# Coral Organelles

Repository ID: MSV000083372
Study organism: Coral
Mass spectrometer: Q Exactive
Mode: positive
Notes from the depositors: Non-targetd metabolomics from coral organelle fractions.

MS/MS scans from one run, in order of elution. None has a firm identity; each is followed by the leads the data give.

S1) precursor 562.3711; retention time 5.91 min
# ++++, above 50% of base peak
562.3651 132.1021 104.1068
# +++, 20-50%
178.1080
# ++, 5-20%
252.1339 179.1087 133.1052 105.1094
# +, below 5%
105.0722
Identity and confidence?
Low-mass fragments fit 132.1021 C6H14NO2+, 104.1068 C5H14NO+. Possible markers: 104.1068 (choline).

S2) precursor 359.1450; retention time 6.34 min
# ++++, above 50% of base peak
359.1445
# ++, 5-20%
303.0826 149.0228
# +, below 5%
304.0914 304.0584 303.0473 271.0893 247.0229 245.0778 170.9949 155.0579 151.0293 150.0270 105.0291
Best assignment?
Precursor loses C4H8 to 303.0826. Candidate ion formulas, none certain: C15H23N2O8+ (score 0.28, explains 58%).

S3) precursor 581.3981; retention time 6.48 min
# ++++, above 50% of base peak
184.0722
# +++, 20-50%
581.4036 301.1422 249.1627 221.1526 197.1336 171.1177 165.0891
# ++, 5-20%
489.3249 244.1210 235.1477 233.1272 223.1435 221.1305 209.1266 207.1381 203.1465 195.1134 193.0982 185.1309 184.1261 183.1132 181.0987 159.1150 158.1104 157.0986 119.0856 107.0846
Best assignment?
Low-mass fragments fit 119.0856 C9H11+.

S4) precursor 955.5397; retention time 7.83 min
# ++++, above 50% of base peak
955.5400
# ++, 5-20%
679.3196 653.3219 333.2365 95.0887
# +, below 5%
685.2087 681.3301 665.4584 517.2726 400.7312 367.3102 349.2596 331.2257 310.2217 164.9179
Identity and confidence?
Ion formula probably C51H80NaO15+. A better scan would help confirm this.

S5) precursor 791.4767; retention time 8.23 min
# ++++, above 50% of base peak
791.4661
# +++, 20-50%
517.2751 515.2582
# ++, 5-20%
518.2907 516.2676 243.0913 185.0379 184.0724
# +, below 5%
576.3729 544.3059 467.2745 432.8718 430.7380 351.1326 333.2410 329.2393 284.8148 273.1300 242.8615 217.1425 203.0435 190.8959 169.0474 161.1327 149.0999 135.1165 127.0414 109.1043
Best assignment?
Low-mass fragments fit 161.1327 C12H17+, 135.1165 C10H15+.

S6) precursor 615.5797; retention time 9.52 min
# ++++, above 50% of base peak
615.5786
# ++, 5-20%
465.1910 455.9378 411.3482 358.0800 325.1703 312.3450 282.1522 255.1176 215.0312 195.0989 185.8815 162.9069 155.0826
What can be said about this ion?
Composition C38H76N2NaO2+; not identified further. Another ion of the same compound would help confirm this.

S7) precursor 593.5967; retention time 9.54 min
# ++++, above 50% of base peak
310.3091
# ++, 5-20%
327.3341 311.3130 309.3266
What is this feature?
Ion formula probably C38H77N2O2+. A better scan would help confirm this.

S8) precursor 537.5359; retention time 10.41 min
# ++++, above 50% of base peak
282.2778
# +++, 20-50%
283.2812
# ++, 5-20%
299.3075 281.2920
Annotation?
Composition C34H69N2O2+; not identified further. A better scan would help confirm this.

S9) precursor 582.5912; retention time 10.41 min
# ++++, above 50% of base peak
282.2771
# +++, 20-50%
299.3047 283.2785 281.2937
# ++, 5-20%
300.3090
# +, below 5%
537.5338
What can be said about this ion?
Ion formula probably C36H76N3O2+. A better scan would help confirm this.

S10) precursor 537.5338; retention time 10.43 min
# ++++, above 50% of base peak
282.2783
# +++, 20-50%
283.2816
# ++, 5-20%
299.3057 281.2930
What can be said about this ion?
[M+H]+ of C34H68N2O2; a weak lead is N-[2-(hexadecanoylamino)ethyl]hexadecanamide, CCCCCCCCCCCCCCCC(=O)NCCNC(=O)CCCCCCCCCCCCCCC or something close to it. Class: Fatty Acyls.
Possible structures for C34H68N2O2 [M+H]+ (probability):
  N-[2-(hexadecanoylamino)ethyl]hexadecanamide, CCCCCCCCCCCCCCCC(=O)NCCNC(=O)CCCCCCCCCCCCCCC, p=0.68
  other, p=0.32
Fragment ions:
  299.3057 = C18H39N2O+
  282.2783 = C18H36NO+

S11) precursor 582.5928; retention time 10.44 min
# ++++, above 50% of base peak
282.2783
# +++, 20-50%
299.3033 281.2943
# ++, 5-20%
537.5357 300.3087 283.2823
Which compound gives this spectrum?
Likely N-[2-(hexadecanoylamino)ethyl]octadecanamide, CCCCCCCCCCCCCCCCCC(=O)NCCNC(=O)CCCCCCCCCCCCCCC or a close isomer (C36H72N2O2, [M+NH4]+).
Possible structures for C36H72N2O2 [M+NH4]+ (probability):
  N-[2-(hexadecanoylamino)ethyl]octadecanamide, CCCCCCCCCCCCCCCCCC(=O)NCCNC(=O)CCCCCCCCCCCCCCC, p=0.70
  other, p=0.30
Fragment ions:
  537.5357 = C34H69N2O2+ (loss of C2H7N)
  282.2783 = C18H36NO+
  281.2943 = C18H37N2+

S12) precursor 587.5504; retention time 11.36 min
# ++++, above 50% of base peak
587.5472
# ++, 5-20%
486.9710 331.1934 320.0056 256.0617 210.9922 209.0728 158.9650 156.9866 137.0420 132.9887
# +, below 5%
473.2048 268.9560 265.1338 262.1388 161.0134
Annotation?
Ion formula probably C36H72N2NaO2+. Another ion of the same compound would help confirm this.

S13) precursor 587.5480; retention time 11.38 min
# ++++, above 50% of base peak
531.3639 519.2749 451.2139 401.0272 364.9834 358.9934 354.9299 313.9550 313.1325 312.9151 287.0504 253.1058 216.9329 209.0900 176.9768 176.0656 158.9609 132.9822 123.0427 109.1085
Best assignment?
Ion formula probably C36H72N2NaO2+. Another ion of the same compound would help confirm this.

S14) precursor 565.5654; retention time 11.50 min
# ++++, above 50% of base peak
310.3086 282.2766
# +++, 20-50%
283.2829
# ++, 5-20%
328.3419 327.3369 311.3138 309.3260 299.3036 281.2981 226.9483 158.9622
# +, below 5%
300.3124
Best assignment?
Composition C36H73N2O2+; not identified further. A better scan would help confirm this.

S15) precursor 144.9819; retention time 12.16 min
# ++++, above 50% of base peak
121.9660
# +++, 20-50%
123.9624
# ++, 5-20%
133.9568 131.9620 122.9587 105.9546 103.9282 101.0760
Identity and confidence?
Reads as inorganic or metal-containing ion.
